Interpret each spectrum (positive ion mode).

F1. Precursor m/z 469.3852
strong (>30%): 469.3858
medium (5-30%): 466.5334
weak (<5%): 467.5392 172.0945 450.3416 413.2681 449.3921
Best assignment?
Composition C26H54NaO5+; not identified further. This ion alone may not settle the call. It comes off at 616 s.

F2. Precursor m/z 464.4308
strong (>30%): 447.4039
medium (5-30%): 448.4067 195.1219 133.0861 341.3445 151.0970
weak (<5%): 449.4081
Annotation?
Tentatively 2-[2-[2-(2-octadecoxyethoxy)ethoxy]ethoxy]ethanol, CCCCCCCCCCCCCCCCCCOCCOCCOCCOCCO or a related isomer (C26H54O5, [M+NH4]+). It comes off at 618 s.
Peaks:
  151.0970: C6H15O4+
  195.1219: C8H19O5+
  447.4039: C26H55O5+
Ranked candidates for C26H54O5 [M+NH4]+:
  2-[2-[2-(2-octadecoxyethoxy)ethoxy]ethoxy]ethanol, CCCCCCCCCCCCCCCCCCOCCOCCOCCOCCO (56%)
  none of these (44%)

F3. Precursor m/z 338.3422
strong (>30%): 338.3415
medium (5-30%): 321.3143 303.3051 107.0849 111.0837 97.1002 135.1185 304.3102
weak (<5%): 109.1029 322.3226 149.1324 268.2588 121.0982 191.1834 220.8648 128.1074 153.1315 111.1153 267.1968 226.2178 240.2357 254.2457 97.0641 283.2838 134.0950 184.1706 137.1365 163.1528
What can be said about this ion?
Likely the lipid FA 22:1 amide (C22H43NO, [M+H]+). It comes off at 619 s.
Peaks:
  97.0641: C6H9O+
  97.1002: C7H13+
  107.0849: C8H11+
  128.1074: C7H14NO+
  149.1324: C11H17+
  184.1706: C11H22NO+
  226.2178: C14H28NO+
  303.3051: C22H39+
  321.3143: C22H41O+
  338.3415: C22H44NO+ precursor

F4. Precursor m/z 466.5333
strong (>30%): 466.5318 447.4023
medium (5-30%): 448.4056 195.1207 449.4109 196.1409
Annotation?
Best ion formula, uncertain: C32H68N+. This scan alone may not settle the call. It comes off at 619 s.

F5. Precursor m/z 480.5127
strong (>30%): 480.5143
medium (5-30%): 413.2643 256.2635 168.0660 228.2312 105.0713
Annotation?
Best ion formula, uncertain: C32H66NO+. This scan alone may not settle the call. It comes off at 620 s.

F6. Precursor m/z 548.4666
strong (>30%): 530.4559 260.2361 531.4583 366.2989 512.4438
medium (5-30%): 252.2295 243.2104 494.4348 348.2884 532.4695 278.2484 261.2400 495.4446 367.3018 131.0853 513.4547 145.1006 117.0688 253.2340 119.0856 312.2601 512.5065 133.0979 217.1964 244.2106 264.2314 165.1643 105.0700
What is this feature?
A weak lead: Cer 34:4;O3, C34H61NO4, [M+H]+. It comes off at 639 s.
Peaks:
  105.0700: C8H9+
  117.0688: C9H9+
  119.0856: C9H11+
  131.0853: C10H11+
  145.1006: C11H13+
  165.1643: C12H21+
  217.1964: C16H25+
  243.2104: C18H27+
  260.2361: C18H30N+
  264.2314: C17H30NO+
  278.2484: C18H32NO+
  348.2884: C22H38NO2+
  366.2989: C22H40NO3+
  494.4348: C34H56NO+
  512.4438: C34H58NO2+
  530.4559: C34H60NO3+

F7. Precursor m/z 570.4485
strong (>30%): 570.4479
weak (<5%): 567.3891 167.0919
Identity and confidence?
Composition C34H61NNaO4+; not identified further. This ion alone may not settle the call. It comes off at 640 s.

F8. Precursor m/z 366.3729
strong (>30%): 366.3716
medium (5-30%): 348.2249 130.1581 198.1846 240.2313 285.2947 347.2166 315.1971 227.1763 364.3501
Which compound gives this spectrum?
Composition C24H48NO+; not identified further. This scan alone may not settle the call. It comes off at 640 s.

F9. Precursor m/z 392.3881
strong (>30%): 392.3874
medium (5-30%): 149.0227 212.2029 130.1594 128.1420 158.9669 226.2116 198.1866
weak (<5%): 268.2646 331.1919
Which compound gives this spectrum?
Best ion formula, uncertain: C26H50NO+. This scan alone may not settle the call. It comes off at 650 s.

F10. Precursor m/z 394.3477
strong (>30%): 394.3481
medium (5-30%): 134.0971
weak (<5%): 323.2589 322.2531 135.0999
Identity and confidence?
Likely DODPA, CC(C)(C)CC(C)(C)c1ccc(Nc2ccc(C(C)(C)CC(C)(C)C)cc2)cc1 (C28H43N, [M+H]+). It comes off at 660 s.
Peaks:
  134.0971: C9H12N+
  322.2531: C23H32N+
  323.2589: C23H33N+•
  394.3481: C28H44N+ precursor
Ranked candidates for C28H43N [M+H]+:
  DODPA, CC(C)(C)CC(C)(C)c1ccc(Nc2ccc(C(C)(C)CC(C)(C)C)cc2)cc1 (71%)
  CCCCCC(C)(C)c1ccc(Nc2ccc(C(C)(C)CCCCC)cc2)cc1 (12%)
  CCC(C)(C)C(C)(C)c1ccc(Nc2ccc(C(C)(C)C(C)(C)CC)cc2)cc1 (4%)
  none of these (13%)

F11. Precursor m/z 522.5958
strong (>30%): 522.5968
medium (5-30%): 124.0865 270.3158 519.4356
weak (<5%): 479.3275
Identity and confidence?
Best ion formula, uncertain: C36H76N+. It comes off at 660 s.

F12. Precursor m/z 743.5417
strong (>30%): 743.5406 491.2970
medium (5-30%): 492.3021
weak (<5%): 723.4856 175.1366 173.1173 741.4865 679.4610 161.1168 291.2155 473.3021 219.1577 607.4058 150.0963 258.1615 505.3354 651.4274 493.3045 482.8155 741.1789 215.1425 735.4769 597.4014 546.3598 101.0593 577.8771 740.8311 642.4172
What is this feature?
Best ion formula, uncertain: C43H76NaO8+. This ion alone may not settle the call. It comes off at 670 s.
Peaks:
  101.0593: C5H9O2+
  161.1168: C8H17O3+
  173.1173: C9H17O3+
  215.1425: C15H19O+
  219.1577: C11H23O4+
  291.2155: C15H31O5+
  743.5406: C43H76NaO8+ precursor

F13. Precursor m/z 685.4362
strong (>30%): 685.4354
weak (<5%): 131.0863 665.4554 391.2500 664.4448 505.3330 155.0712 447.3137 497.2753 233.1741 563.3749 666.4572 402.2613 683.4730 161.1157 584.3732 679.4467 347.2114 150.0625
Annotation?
Best ion formula, uncertain: C42H63NaO4P+. This ion alone may not settle the call. It comes off at 674 s.

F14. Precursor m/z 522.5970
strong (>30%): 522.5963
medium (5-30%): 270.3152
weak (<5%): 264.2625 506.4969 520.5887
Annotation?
Composition C36H76N+; not identified further. It comes off at 693 s.

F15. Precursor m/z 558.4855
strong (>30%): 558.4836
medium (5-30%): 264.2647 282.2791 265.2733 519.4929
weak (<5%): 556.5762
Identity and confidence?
Likely the lipid Cer 34:2;O2 (C34H65NO3, [M+Na]+). It comes off at 725 s.
Peaks:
  264.2647: C16H35NNa+
  282.2791: C18H36NO+
  558.4836: C34H65NNaO3+ precursor

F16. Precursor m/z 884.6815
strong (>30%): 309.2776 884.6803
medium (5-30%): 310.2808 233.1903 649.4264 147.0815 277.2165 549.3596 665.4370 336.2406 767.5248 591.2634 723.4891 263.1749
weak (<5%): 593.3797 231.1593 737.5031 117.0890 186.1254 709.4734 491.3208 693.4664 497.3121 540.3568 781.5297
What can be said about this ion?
Best ion formula, uncertain: C50H94NO11+. It comes off at 728 s.
Peaks:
  231.1593: C12H23O4+
  233.1903: C16H25O+
  277.2165: C18H29O2+
  309.2776: C20H37O2+
  491.3208: C25H47O9+
  497.3121: C27H45O8+
  549.3596: C28H53O10+
  884.6803: C50H94NO11+ precursor

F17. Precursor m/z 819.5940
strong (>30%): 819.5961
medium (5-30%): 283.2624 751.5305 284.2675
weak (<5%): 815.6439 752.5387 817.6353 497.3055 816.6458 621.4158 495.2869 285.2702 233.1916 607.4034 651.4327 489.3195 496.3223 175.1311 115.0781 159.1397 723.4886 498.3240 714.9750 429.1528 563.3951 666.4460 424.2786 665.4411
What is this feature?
Composition C46H84NaO10+; not identified further. This ion alone may not settle the call. It comes off at 729 s.

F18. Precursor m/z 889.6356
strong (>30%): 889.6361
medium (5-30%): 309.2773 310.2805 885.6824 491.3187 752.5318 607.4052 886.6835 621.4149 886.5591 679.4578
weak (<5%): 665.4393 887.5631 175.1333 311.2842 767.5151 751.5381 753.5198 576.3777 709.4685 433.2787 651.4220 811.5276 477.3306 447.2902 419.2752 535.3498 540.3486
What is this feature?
Best ion formula, uncertain: C50H90NaO11+. This ion alone may not settle the call. It comes off at 729 s.

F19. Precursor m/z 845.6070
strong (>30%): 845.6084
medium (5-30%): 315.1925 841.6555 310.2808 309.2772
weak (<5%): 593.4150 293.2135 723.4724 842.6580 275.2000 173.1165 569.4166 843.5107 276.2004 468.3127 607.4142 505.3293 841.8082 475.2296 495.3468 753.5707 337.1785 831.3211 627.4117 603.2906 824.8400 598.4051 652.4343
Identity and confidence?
Best ion formula, uncertain: C48H86NaO10+. This ion alone may not settle the call. It comes off at 731 s.

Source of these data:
Source: Cyanobacteria
MS platform: maXis
Project: Cyanobacteria Plate 32 33 34
Keywords: cyanobacterial extracts
Repository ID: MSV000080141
